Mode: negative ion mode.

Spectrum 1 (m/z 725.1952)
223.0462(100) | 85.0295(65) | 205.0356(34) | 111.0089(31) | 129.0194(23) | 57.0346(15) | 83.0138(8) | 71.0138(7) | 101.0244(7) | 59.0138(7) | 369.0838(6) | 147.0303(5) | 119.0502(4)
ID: Formula candidates: C32H37O19- 0.58. Top candidate: [M-H]- of C32H38O19. Under C32H37O19-: peaks explained: 369.0838 C16H17O10-, 223.0462 C7H11O8-, 205.0356 C7H9O7-, 147.0303 C5H7O5-, 129.0194 C5H5O4-, 119.0502 C8H7O-, 111.0089 C5H3O3-, 101.0244 C4H5O3-, 85.0295 C4H5O2-, 83.0138 C4H3O2-, 71.0138 C3H3O2-, 59.0138 C2H3O2-, 57.0346 C3H5O-. Energy setting: 27.5.

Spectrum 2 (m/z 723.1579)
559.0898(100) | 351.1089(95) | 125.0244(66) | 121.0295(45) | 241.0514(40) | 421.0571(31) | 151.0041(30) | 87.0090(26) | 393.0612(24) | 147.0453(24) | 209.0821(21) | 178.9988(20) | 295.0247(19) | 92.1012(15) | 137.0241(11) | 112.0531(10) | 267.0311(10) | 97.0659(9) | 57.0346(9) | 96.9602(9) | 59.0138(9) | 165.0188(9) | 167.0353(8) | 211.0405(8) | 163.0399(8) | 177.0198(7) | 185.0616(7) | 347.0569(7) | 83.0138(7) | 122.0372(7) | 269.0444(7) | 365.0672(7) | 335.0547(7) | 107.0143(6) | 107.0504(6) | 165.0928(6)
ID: Formula candidates: C35H31O17- 0.65. Top candidate: [M-H]- of C35H32O17. Under C35H31O17-: fragment formulas: 559.0898 C29H19O12-, 421.0571 C22H13O9-, 393.0612 C21H13O8-, 365.0672 C20H13O7-, 351.1089 C17H19O8-, 347.0569 C20H11O6-, 241.0514 C14H9O4-, 211.0405 C13H7O3-, 209.0821 C11H13O4-, 185.0616 C12H9O2-, 177.0198 C9H5O4-, 167.0353 C8H7O4-, 165.0928 C10H13O2-, 165.0188 C8H5O4-, 163.0399 C9H7O3-, 147.0453 C9H7O2-, 137.0241 C7H5O3-, 125.0244 C6H5O3-, 121.0295 C7H5O2-, 107.0504 C7H7O-, 97.0659 C6H9O-, 87.0090 C3H3O3-, 83.0138 C4H3O2-, 59.0138 C2H3O2-, 57.0346 C3H5O-. Energy setting: 27.5.

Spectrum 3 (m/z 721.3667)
689.3396(100) (C33H53O15-) | 209.1185(99) (C12H17O3-) | 225.1135(59) (C12H17O4-) | 207.1027(48) (C12H15O3-) | 171.1029(34) (C9H15O3-) | 243.1241(24) (C12H19O5-) | 181.1236(22) (C11H17O2-) | 163.1130(21) (C11H15O-) | 61.9883(21) | 199.1342(21) (C11H19O3-) | 99.0085(19) (C4H3O3-) | 59.0138(18) (C2H3O2-) | 197.1182(12) (C11H17O3-) | 125.0972(11) (C8H13O-) | 227.1292(9) (C12H19O4-) | 101.0246(6) (C4H5O3-) | 71.0140(5) (C3H3O2-) | 83.0503(5) (C5H7O-) | 721.3584(5) (C34H57O16- (precursor)) | 89.0246(5) (C3H5O3-) | 125.0242(5) (C6H5O3-) | 113.0246(4) (C5H5O3-) | 71.0501(4) (C4H7O-) | 97.0658(4) (C6H9O-)
ID: Best ion formula, uncertain: C34H57O16-. (p = 0.81). Energy setting: 27.5.

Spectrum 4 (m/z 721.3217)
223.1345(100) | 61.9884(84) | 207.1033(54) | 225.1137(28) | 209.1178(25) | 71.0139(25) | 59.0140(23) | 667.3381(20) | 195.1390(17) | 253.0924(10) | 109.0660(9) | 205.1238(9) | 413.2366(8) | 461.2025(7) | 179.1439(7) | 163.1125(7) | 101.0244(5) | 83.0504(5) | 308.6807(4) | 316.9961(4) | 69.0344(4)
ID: Low-mass fragments fit 109.0660 C7H9O-, 101.0244 C4H5O3-, 71.0139 C3H3O2-, 59.0140 C2H3O2-. Energy setting: 27.5.

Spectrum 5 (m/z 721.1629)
395.0412(100) (C20H11O9-) | 557.0941(19) (C26H21O14-) | 151.0040(12) | 367.0465(11) (C19H11O8-) | 178.9992(11) | 559.1146(10) | 125.0245(9) (C6H5O3-) | 215.0354(6) (C12H7O4-) | 243.0297(5) (C13H7O5-) | 349.0358(5) | 107.0140(5) | 321.0401(5)
ID: Best ion formula, uncertain: C32H33O19-. (p = 0.59). Energy setting: 27.5.

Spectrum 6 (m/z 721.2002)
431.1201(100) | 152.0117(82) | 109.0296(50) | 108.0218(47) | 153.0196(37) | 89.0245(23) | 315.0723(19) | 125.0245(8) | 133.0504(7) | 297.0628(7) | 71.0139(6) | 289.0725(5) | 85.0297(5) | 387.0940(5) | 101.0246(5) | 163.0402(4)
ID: Formula candidates: C33H37O18- 0.50. Low-mass fragments fit 125.0245 C6H5O3-, 109.0296 C6H5O2-, 89.0245 C3H5O3-, 71.0139 C3H3O2-. Energy setting: 27.5.

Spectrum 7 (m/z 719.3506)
209.1186(100) (C12H17O3-) | 197.1187(45) (C11H17O3-) | 719.3525(35) (C34H55O16- (precursor)) | 687.3251(30) (C33H51O15-) | 169.1233(29) (C10H17O2-) | 59.0139(15) (C2H3O2-) | 83.0504(9) (C5H7O-) | 227.1295(9) (C12H19O4-) | 195.1028(8) (C11H15O3-) | 185.1188(7) (C10H17O3-) | 163.1124(4) (C11H15O-) | 71.0139(4) (C3H3O2-) | 213.1140(4) (C11H17O4-)
ID: Best ion formula, uncertain: C34H55O16-. (p = 0.59). Energy setting: 27.5.

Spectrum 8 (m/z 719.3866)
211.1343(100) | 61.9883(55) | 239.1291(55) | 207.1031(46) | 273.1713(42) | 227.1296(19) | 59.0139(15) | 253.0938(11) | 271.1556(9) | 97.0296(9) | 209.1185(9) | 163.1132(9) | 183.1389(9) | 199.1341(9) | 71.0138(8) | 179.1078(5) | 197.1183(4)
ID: Low-mass fragments fit 163.1132 C11H15O-, 97.0296 C5H5O2-, 71.0138 C3H3O2-, 59.0139 C2H3O2-. Energy setting: 27.5.

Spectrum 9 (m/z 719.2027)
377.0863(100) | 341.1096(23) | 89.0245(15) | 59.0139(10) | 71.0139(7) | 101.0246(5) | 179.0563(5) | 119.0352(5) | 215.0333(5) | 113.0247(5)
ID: Formula candidates: C23H44O23P- 0.33. Low-mass fragments fit 101.0246 C4H5O3-, 89.0245 C3H5O3-, 71.0139 C3H3O2-, 59.0139 C2H3O2-. Energy setting: 27.5.

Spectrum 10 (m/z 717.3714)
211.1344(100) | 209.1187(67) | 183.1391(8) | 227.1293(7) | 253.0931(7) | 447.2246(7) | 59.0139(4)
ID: Formula candidates: C35H57O15- 0.65. Under C35H57O15-: main product ions: 447.2246 C21H35O10-, 253.0931 C9H17O8-, 227.1293 C12H19O4-, 211.1344 C12H19O3-, 209.1187 C12H17O3-, 183.1391 C11H19O2-, 59.0139 C2H3O2-. Energy setting: 27.5.

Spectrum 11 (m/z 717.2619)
135.0453(100) (C8H7O2-) | 179.0351(98) (C9H7O4-) | 149.0093(65) (C4H5O6-) | 130.0874(18) | 87.0088(14) (C3H3O3-) | 172.0981(12) | 311.0419(12) (C13H11O9-) | 59.0139(6) (C2H3O2-) | 132.0303(5) | 134.0374(5) | 131.0906(4) | 88.0405(4) | 133.0292(4) (C8H5O2-)
ID: Best ion formula, uncertain: C32H45O18-. (p = 0.51). Energy setting: 27.5.

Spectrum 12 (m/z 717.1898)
165.0194(100) (C8H5O4-) | 477.1049(19) (C22H21O12-) | 137.0245(14) (C7H5O3-) | 139.0402(11) (C7H7O3-) | 345.0832(9) (C14H17O10-) | 315.0517(8) (C16H11O7-) | 327.0723(7) (C14H15O9-) | 121.0295(6) (C7H5O2-)
ID: Best ion formula, uncertain: C30H37O20-. (p = 0.57). Energy setting: 27.5.

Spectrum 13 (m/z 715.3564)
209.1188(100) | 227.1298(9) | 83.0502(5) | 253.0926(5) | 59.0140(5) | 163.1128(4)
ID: Formula candidates: C35H55O15- 0.36. Low-mass fragments fit 83.0502 C5H7O-. Energy setting: 27.5.

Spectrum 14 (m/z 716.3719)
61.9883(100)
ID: Formula candidates: C42H55NO7P- 0.28. Energy setting: 27.5.

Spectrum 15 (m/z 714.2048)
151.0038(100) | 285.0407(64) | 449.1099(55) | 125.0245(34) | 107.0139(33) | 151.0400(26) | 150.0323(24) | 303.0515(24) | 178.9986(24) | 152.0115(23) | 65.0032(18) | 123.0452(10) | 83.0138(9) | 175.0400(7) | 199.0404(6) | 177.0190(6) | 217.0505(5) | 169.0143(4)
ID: Formula candidates: C34H36NO16- 0.76. Top candidate: [M-H]- of C34H37NO16. Under C34H36NO16-: fragment formulas: 449.1099 C21H21O11-, 303.0515 C15H11O7-, 285.0407 C15H9O6-, 217.0505 C12H9O4-, 199.0404 C12H7O3-, 177.0190 C9H5O4-, 175.0400 C10H7O3-, 169.0143 C7H5O5-, 151.0400 C8H7O3-, 125.0245 C6H5O3-, 123.0452 C7H7O2-, 83.0138 C4H3O2-, 65.0032 C4HO-. Energy setting: 27.5.

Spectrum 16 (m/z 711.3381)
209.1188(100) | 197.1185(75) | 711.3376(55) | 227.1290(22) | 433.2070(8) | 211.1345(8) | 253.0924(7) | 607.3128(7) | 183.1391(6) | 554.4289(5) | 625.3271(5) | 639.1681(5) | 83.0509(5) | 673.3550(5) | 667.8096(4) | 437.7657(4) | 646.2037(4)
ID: Formula candidates: C39H51O12- 0.76. Top candidate: [M-H]- of C39H52O12. Under C39H51O12-: assigned ions: 607.3128 C32H47O11-, 433.2070 C20H33O10-, 253.0924 C9H17O8-, 227.1290 C12H19O4-, 211.1345 C12H19O3-, 209.1188 C12H17O3-, 197.1185 C11H17O3-, 183.1391 C11H19O2-, 83.0509 C5H7O-. Energy setting: 27.5.

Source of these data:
Study organism: Cercis glabra
Acquired on: Q Exactive
Data set: Reference metabolome of Cercis glabra, several tissues, redundant spectra removed
